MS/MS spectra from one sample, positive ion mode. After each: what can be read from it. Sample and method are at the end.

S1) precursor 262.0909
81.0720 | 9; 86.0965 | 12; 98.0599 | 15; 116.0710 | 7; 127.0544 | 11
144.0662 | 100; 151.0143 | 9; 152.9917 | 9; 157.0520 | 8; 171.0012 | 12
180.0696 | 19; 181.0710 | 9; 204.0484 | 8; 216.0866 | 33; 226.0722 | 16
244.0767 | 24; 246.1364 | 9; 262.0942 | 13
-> Mass differences fit CH2O2 to 216.0866. By mass alone: 127.0544 C10H7+, 116.0710 C5H10NO2+, 98.0599 C5H8NO+, 86.0965 C5H12N+. RT 0.6 min.

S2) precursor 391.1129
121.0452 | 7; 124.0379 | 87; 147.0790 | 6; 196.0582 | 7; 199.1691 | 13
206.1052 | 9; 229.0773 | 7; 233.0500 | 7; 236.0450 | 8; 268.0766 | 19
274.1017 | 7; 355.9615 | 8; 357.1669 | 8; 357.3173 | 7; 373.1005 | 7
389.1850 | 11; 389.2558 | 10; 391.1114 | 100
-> No annotation. RT 0.6 min.

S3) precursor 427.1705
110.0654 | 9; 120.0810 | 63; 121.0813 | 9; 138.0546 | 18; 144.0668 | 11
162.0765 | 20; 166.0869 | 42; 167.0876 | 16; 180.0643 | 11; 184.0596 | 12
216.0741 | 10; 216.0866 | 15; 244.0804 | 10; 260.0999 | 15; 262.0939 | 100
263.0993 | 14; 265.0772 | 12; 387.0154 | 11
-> By mass alone: 162.0765 C6H12NO4+, 138.0546 C7H8NO2+, 120.0810 C8H10N+. RT 0.7 min.

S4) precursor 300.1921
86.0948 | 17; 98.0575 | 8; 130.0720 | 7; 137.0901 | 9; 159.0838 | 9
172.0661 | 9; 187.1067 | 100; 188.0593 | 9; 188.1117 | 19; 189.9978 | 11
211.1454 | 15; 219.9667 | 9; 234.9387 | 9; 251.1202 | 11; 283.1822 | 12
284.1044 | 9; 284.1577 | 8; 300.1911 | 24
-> Tentative composition C14H26N3O4+. The call may need more than this one scan. RT 1.4 min.

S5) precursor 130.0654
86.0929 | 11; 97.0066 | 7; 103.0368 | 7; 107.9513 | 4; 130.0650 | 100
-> The ion is C9H8N+. May be an in-source fragment. RT 1.9 min.

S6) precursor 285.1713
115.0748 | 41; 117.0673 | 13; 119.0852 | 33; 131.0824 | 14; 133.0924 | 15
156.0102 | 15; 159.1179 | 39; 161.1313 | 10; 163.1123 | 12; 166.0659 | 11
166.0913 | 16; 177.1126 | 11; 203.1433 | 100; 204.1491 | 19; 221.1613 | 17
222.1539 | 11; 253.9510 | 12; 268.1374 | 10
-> By mass alone: 163.1123 C11H15O+, 119.0852 C9H11+. RT 2.9 min.

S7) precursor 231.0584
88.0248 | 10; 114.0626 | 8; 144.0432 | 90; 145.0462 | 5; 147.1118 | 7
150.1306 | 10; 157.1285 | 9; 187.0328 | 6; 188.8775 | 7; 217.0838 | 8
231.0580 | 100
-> Tentative composition C12H11N2OS+. The call may need more than this one scan. RT 4.1 min.

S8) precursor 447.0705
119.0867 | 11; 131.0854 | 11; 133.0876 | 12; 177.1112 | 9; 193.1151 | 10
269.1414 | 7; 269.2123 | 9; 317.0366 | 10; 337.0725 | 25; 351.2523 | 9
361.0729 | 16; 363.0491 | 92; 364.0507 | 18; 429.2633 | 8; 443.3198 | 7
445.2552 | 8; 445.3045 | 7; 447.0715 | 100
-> By mass alone: 131.0854 C10H11+. RT 4.4 min.

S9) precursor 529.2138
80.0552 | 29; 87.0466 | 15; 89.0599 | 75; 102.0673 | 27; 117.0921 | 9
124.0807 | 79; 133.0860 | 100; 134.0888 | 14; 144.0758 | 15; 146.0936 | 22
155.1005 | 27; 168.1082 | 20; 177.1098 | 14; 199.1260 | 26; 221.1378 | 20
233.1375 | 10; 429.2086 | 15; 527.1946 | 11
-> By mass alone: 133.0860 C6H13O3+, 89.0599 C4H9O2+. RT 4.4 min.

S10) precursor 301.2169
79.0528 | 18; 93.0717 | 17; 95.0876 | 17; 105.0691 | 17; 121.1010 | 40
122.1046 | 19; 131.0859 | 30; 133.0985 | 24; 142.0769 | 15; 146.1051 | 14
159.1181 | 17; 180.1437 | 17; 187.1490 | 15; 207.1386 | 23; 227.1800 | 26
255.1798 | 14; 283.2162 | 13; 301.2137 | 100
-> By mass alone: 131.0859 C10H11+, 121.1010 C9H13+. Ranked ion formulas (unconfirmed): C20H29O2+, score 0.20. RT 4.6 min.

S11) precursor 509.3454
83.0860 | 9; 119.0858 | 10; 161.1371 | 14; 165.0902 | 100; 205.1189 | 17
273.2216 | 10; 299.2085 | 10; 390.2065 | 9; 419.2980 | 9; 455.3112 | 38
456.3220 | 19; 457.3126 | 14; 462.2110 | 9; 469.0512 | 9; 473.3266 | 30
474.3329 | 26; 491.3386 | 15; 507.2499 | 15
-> Tentative composition C29H49O7+. A better scan would help confirm this. (p = 0.83). RT 4.8 min.
Annotated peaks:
m/z 474.3329 C29H46O5+•
m/z 473.3266 C29H45O5+ (loss of 2 H2O)
m/z 273.2216 C19H29O+
m/z 165.0902 C10H13O2+
m/z 119.0858 C9H11+
m/z 83.0860 C6H11+

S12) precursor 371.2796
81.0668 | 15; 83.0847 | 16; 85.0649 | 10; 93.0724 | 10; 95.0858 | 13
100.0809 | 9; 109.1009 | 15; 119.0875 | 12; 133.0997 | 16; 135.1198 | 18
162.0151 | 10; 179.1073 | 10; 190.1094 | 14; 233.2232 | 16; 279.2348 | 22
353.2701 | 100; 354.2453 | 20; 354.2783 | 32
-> Tentative composition C21H39O5+. RT 4.9 min.

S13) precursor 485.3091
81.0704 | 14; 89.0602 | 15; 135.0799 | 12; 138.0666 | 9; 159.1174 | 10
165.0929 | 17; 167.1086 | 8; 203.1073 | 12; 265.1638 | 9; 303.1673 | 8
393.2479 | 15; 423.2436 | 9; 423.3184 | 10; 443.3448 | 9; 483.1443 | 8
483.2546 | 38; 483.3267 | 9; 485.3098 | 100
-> By mass alone: 138.0666 C6H8N3O+, 89.0602 C4H9O2+, 81.0704 C6H9+. RT 4.9 min.

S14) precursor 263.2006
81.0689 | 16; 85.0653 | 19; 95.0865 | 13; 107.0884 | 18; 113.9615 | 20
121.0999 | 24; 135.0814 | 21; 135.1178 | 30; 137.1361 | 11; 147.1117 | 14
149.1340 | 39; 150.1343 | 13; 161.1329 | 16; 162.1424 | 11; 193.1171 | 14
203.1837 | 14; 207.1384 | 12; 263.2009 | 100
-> The ion is C17H27O2+. RT 5.1 min.

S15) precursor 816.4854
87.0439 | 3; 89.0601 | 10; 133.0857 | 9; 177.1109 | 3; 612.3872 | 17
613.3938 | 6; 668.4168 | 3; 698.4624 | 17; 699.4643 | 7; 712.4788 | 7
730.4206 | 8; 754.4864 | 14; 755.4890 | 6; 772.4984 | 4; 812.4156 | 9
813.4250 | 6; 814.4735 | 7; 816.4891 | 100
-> By mass alone: 133.0857 C6H13O3+, 89.0601 C4H9O2+, 87.0439 C4H7O2+. RT 6.5 min.

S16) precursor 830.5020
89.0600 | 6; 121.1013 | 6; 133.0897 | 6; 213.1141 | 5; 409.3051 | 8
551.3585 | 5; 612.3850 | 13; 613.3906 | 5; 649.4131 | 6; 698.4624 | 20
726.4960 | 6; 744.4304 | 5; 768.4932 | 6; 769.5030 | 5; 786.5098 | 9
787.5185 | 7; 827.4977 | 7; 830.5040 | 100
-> By mass alone: 121.1013 C9H13+, 89.0600 C4H9O2+. RT 6.7 min.

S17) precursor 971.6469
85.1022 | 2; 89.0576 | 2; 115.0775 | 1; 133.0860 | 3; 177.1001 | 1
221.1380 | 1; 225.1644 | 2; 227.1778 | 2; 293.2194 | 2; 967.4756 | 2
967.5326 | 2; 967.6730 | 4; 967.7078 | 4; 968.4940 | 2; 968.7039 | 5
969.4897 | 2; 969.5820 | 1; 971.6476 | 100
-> By mass alone: 133.0860 C6H13O3+. RT 6.7 min.

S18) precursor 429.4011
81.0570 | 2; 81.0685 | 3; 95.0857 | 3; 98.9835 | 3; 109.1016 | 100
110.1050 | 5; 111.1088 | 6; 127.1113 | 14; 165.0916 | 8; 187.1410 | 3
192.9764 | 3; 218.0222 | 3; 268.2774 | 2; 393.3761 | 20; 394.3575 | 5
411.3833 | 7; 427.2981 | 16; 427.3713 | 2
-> By mass alone: 165.0916 C10H13O2+, 109.1016 C8H13+. RT 8.4 min.

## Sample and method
Sample origin: Homo sapiens
MS platform: maXis impact HD
Method: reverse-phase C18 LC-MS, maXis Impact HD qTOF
Material: stool (fecal swab)
Extract: 90% ethanol-water
Project: American Gut Phase 1 - Metabolomics
